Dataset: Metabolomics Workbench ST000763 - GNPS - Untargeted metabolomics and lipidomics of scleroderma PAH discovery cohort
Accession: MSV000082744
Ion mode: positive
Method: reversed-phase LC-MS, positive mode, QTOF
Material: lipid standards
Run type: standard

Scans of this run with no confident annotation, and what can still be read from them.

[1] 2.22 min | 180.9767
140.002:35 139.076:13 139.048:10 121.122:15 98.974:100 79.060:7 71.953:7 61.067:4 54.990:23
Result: Likely inorganic or metal-containing ion.

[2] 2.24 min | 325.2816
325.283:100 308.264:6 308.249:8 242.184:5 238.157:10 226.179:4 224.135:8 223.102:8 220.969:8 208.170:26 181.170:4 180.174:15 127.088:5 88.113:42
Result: Low-mass fragments fit 88.113 C5H14N+. Formula: undetermined. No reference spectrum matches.

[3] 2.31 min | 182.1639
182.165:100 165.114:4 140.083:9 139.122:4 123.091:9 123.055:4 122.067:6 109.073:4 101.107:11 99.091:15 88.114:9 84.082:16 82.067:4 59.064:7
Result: Likely formula C10H19N3 ([M+H]+, ion C10H20N3+).

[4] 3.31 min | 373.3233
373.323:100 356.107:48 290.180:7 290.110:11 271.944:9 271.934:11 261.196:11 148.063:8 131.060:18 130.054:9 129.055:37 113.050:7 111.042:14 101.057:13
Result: Low-mass fragments fit 131.060 C8H7N2+, 129.055 C6H9O3+. Formula: undetermined. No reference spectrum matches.

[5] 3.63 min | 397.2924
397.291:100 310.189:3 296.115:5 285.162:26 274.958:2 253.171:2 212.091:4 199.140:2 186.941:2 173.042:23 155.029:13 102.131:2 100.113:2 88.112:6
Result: Low-mass fragments fit 100.113 C6H14N+, 88.112 C5H14N+. Formula: undetermined. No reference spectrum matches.

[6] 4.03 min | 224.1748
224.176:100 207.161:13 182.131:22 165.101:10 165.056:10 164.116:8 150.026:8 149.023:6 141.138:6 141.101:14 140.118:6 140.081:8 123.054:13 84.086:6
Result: Mass differences fit C3H9N to 165.101. Formula: undetermined. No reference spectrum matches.

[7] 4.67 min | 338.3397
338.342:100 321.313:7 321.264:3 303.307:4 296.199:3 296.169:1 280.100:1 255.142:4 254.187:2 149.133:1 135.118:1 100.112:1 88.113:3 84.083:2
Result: Mass differences fit NH3 to 321.313. Low-mass fragments fit 135.118 C10H15+, 100.112 C6H14N+, 88.113 C5H14N+. Formula: undetermined. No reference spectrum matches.

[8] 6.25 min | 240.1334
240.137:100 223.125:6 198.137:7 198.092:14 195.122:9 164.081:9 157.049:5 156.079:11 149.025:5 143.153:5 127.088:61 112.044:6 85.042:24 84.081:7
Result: Low-mass fragments fit 84.081 C5H10N+. Formula: undetermined. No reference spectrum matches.

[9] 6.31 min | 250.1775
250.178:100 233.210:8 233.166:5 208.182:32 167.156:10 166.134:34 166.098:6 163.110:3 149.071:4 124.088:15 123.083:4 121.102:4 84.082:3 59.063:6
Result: Low-mass fragments fit 84.082 C5H10N+. Formula: undetermined. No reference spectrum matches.

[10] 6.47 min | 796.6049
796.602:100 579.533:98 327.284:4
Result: Best ion formula, uncertain: C46H85NO7P+. What was isolated is the M+2 isotope of that ion.

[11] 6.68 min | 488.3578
488.359:100[C26H50NO7+ (precursor)] 471.332:35[C26H47O7+ (loss of NH3)] 391.324:2 359.208:12[C18H31O7+ (loss of C8H19N)] 327.244:1 277.216:5 233.192:2 209.113:1 177.113:1 165.092:3 133.086:3 121.066:1 97.075:2 88.113:3
Result: [M+NH4]+ of C26H46O7; a weak lead is CC(C)(C)CC(C)(C)c1ccc(OCCOCCOCCOCCOCCOCCO)cc1 or something close to it.
Chance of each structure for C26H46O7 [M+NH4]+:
CC(C)(C)CC(C)(C)c1ccc(OCCOCCOCCOCCOCCOCCO)cc1: 0.45
other: 0.55

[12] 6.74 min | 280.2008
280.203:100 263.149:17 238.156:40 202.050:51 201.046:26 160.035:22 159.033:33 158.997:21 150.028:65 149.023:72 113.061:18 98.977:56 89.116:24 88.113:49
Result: Low-mass fragments fit 113.061 C6H9O2+, 88.113 C5H14N+. Formula: undetermined. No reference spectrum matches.

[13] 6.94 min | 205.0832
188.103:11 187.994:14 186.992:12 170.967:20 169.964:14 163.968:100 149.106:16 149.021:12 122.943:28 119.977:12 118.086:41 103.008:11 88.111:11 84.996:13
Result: Mass differences fit C4H8 to 149.021. Low-mass fragments fit 118.086 C5H12NO2+, 88.111 C5H14N+. Formula: undetermined. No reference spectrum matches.

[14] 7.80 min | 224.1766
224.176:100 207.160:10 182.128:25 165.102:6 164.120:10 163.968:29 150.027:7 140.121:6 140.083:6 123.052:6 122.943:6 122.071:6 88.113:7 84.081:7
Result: Low-mass fragments fit 88.113 C5H14N+, 84.081 C5H10N+. Formula: undetermined. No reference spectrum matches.

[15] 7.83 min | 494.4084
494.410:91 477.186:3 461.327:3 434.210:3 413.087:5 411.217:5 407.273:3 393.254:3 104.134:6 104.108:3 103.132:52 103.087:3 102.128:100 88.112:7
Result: Low-mass fragments fit 102.128 C6H16N+, 88.112 C5H14N+. Formula: undetermined. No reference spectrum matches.
